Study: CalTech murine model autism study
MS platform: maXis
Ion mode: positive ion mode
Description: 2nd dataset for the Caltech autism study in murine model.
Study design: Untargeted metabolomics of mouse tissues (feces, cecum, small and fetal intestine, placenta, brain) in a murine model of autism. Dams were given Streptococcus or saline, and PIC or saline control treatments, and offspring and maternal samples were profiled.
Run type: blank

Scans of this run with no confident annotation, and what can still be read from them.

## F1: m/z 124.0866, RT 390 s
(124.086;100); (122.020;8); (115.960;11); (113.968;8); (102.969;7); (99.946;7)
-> C6H10N3+; most likely C6H9N3 as [M+H]+. No structure assigned.

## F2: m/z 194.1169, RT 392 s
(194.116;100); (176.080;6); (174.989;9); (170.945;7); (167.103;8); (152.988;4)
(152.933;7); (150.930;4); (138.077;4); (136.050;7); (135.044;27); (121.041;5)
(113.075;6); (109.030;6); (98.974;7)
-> Best ion formula, uncertain: C11H16NO2+.

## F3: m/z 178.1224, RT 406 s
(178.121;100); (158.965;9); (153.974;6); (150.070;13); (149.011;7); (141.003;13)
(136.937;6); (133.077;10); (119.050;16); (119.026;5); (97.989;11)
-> Best ion formula, uncertain: C11H16NO+.

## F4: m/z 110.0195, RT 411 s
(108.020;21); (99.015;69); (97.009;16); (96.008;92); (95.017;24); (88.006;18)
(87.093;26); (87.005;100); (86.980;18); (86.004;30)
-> Probably not a sample metabolite as such: magnesium adduct ion, MgC2H7O2Na+. (p = 0.81)

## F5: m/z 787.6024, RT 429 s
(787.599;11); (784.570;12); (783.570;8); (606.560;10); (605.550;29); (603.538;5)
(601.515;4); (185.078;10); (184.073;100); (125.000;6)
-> Best ion formula, uncertain: C44H85NO8P+. What was isolated is the M+1 isotope of that ion. (p = 0.81)

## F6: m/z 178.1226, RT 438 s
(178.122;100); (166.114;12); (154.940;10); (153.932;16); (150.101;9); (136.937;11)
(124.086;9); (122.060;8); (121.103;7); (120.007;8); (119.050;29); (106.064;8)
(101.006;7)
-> C11H16NO+; most likely C11H15NO as [M+H]+. No structure assigned.

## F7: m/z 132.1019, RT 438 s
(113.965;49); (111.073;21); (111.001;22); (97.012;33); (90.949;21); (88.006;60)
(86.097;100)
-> C6H14NO2+; most likely C6H13NO2 as [M+H]+. No structure assigned.

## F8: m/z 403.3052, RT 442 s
(390.258;5); (379.206;5); (373.064;6); (369.234;7); (360.228;5); (353.214;6)
(342.182;5); (337.156;6); (297.140;7); (276.070;7); (276.019;5); (264.229;6)
(262.935;6); (255.939;5); (184.073;6); (172.136;16); (171.136;100) (C10H19O2+); (171.113;12)
(171.058;5); (166.088;5); (134.006;4); (126.035;5)
-> [M+H]+ of C22H42O6; a weak lead is Triethylene glycol bis(2-ethylhexanoate), CCCCC(CC)C(=O)OCCOCCOCCOC(=O)C(CC)CCCC or something close to it. (p = 0.58).
Candidates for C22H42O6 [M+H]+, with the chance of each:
  Triethylene glycol bis(2-ethylhexanoate), CCCCC(CC)C(=O)OCCOCCOCCOC(=O)C(CC)CCCC (15%)
  none of these (85%)

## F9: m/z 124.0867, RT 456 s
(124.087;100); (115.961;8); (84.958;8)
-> Best ion formula, uncertain: C6H10N3+.

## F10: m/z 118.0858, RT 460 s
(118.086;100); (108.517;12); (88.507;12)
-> Best ion formula, uncertain: C5H12NO2+. This scan alone may not settle the call.

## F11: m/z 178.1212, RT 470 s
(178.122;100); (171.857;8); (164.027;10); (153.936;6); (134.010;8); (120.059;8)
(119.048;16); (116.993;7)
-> Ion formula C11H16NO+; adduct and structure open. This scan alone may not settle the call.

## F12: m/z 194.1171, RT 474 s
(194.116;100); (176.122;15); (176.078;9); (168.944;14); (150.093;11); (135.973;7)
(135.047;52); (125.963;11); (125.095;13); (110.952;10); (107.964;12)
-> Best ion formula, uncertain: C11H16NO2+.

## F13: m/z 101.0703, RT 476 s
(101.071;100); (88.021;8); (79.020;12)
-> Best ion formula, uncertain: C4H9N2O+. This scan alone may not settle the call.

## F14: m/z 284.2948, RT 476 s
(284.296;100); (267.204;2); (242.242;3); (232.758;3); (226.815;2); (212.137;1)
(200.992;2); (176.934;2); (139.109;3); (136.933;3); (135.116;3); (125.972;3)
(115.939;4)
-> Best ion formula, uncertain: C18H38NO+.

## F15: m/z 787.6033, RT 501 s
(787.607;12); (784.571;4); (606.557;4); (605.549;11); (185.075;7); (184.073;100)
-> Ion formula C44H85NO8P+; adduct and structure open. Class: Glycerophospholipids. What was isolated is the M+1 isotope of that ion. (p = 0.94)

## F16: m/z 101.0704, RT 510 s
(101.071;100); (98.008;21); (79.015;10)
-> Best ion formula, uncertain: C4H9N2O+. This scan alone may not settle the call.

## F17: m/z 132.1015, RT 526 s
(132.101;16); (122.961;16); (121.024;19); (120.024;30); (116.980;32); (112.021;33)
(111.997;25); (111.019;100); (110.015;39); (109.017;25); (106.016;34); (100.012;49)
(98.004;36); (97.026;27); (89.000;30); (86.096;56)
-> C6H14NO2+; most likely C6H13NO2 as [M+H]+. No structure assigned. Some main peaks are unassigned, so the spectrum may be mixed.

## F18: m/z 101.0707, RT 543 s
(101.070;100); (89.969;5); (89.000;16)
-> Best ion formula, uncertain: C4H9N2O+. This scan alone may not settle the call.

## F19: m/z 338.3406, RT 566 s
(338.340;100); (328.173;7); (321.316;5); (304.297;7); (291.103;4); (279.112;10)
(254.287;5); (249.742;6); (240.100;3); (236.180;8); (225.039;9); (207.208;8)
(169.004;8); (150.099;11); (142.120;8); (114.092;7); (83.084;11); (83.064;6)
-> Best ion formula, uncertain: C22H44NO+.

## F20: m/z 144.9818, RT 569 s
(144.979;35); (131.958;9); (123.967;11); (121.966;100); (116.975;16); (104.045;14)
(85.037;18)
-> Best ion formula, uncertain: C2H7ClO3P+. This scan alone may not settle the call. Some main peaks are unassigned, so the spectrum may be mixed.

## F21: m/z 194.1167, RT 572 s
(194.116;100) (precursor); (152.082;9); (135.045;20) (C8H7O2+ (C3H9N lost)); (126.033;8); (112.084;7)
-> Best ion formula, uncertain: C11H16NO2+. (p = 0.89)

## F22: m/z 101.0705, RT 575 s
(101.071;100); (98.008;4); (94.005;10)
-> Best ion formula, uncertain: C4H9N2O+. This scan alone may not settle the call.
